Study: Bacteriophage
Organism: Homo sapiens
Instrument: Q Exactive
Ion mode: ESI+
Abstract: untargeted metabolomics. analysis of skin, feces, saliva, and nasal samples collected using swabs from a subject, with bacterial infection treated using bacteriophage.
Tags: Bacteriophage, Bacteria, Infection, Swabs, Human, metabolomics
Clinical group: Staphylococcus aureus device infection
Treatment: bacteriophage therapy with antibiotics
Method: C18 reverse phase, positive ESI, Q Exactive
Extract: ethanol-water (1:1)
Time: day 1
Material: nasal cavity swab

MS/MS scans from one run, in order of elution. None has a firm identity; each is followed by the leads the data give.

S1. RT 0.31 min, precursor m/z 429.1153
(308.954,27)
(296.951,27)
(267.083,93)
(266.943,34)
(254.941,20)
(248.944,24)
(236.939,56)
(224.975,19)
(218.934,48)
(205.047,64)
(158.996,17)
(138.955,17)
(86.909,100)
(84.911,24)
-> Ion formula probably C20H22NaO9+.

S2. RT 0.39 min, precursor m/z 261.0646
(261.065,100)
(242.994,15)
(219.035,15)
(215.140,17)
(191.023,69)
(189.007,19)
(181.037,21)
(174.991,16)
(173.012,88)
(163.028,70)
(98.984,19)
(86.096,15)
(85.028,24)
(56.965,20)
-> By mass alone: 86.096 C5H12N+, 85.028 C4H5O2+. Often a marker: 86.096 (leucine or isoleucine immonium); isomers are possible.

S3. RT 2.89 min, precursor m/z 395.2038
(395.203,100) = C19H32NaO7+ precursor
(377.192,5) = C19H30NaO6+ loss of H2O
(337.162,5) = C16H26NaO6+ loss of C3H6O
(321.094,3)
(279.122,3)
(233.079,20) = C11H14NaO4+
(167.071,3) = C9H11O3+
(155.107,3) = C9H15O2+
(127.111,3) = C8H15O+
(125.096,5) = C8H13O+
(119.085,2) = C9H11+
(99.044,4) = C5H7O2+
(89.060,3) = C4H9O2+
(87.044,5) = C4H7O2+
-> Ion formula probably C19H32NaO7+. Another ion of the same compound would help confirm this.

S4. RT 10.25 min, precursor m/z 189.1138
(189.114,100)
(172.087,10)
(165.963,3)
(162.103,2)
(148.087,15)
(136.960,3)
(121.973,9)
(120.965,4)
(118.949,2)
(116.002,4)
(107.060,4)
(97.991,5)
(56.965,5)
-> The ion is C10H13N4+. May be an in-source fragment.
